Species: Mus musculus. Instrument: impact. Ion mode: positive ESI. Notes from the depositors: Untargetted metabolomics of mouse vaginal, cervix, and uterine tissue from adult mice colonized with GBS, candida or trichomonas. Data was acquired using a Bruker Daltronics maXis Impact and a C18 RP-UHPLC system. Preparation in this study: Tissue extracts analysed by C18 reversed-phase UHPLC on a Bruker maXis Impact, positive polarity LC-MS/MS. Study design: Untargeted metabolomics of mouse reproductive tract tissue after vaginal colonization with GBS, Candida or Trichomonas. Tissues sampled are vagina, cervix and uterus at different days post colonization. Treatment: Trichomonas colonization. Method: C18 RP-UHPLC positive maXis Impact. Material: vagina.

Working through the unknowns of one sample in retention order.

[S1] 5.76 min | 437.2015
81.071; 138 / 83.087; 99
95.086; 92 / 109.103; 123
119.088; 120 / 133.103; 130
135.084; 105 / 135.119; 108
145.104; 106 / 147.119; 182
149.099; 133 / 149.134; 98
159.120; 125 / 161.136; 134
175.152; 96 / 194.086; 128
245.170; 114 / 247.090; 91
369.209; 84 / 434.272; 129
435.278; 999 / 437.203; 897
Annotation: Low-mass fragments fit 95.086 C7H11+. No confident formula. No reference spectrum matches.

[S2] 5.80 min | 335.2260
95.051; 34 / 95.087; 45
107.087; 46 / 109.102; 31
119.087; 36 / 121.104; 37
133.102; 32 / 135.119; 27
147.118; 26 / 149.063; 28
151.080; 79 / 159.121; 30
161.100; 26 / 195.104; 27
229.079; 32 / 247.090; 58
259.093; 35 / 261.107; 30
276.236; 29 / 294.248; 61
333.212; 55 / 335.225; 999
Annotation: Low-mass fragments fit 133.102 C10H13+. No confident formula. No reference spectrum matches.

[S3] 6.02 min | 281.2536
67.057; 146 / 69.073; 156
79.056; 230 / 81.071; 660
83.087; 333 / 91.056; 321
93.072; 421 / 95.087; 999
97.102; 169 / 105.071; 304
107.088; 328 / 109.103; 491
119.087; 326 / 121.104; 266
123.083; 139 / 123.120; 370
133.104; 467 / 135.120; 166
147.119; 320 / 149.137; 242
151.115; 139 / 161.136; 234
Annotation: No confident formula. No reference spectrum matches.

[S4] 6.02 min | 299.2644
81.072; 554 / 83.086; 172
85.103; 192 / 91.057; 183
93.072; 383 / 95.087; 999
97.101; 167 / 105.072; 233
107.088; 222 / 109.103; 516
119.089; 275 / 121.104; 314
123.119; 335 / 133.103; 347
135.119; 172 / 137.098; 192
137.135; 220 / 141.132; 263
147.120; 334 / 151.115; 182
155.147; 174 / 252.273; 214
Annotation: Low-mass fragments fit 97.101 C7H13+, 83.086 C6H11+. No confident formula. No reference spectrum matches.

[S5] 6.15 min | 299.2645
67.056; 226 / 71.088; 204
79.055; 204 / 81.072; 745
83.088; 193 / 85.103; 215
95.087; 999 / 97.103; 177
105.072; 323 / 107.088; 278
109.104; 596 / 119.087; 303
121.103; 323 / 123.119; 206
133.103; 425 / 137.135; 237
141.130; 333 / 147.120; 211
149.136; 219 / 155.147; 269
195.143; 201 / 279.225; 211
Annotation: No confident formula. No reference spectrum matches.

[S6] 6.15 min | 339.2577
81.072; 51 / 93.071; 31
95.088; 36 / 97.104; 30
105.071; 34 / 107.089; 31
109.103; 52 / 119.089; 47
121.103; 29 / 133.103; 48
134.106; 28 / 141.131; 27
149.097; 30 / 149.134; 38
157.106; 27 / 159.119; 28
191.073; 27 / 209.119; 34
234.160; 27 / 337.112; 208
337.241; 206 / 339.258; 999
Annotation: No confident formula. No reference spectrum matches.

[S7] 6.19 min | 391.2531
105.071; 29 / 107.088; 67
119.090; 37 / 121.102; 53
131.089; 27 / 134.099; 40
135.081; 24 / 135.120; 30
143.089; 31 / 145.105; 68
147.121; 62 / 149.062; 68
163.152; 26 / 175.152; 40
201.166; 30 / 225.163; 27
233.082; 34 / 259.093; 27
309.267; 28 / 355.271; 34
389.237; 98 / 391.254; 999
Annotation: Low-mass fragments fit 135.081 C9H11O+, 121.102 C9H13+. No confident formula. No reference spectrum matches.

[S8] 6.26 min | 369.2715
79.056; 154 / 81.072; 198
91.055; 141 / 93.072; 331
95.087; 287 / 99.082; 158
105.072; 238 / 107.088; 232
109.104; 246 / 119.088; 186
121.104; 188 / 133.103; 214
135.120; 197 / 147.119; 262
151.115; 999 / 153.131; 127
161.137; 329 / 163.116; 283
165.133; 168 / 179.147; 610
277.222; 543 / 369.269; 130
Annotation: No confident formula. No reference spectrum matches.

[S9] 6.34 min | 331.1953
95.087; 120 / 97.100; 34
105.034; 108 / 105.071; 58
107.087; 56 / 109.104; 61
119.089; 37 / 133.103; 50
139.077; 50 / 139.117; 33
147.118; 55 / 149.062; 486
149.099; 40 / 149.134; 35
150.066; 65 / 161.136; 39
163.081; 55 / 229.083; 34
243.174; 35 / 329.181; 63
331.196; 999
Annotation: Low-mass fragments fit 147.118 C11H15+, 105.071 C8H9+. No confident formula. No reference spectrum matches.

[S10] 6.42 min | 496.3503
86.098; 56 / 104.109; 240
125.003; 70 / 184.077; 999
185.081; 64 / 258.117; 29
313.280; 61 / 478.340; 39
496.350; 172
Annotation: Best ion formula, uncertain: C24H50NO9+. The call may need more than this one scan.

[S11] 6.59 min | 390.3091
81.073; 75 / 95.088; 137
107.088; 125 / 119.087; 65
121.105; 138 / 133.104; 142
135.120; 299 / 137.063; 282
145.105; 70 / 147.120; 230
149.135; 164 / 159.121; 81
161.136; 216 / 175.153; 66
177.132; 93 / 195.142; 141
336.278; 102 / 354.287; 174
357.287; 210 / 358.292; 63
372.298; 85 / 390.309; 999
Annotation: Precursor loses H2O to 372.298, 2 H2O to 354.287, 3 H2O to 336.278. No confident formula. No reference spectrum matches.

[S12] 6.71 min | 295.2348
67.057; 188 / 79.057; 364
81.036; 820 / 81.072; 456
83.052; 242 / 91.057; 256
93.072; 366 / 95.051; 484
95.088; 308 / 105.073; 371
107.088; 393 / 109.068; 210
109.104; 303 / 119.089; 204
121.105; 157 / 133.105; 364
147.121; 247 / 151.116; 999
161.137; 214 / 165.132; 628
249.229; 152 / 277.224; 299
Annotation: Precursor loses H2O to 277.224, CH2O2 to 249.229. No confident formula. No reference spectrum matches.

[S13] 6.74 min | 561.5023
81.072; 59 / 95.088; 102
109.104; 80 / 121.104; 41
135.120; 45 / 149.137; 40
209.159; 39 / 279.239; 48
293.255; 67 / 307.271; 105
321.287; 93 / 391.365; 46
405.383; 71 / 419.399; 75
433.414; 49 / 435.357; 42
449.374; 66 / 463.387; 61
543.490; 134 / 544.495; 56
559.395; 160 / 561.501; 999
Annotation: Precursor loses H2O to 543.490. No confident formula. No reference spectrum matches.

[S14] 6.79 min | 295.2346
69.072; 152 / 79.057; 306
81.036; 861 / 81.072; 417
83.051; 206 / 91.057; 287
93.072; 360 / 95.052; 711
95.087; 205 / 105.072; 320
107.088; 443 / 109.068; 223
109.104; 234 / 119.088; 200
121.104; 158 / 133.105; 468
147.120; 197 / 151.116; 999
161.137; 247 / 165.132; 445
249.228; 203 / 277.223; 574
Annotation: Precursor loses H2O to 277.223, CH2O2 to 249.228. No confident formula. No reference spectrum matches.

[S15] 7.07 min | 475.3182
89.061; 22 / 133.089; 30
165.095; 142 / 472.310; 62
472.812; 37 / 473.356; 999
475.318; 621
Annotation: Best ion formula, uncertain: C27H43N2O5+. The call may need more than this one scan. Much of the strong signal is not assigned to this ion.
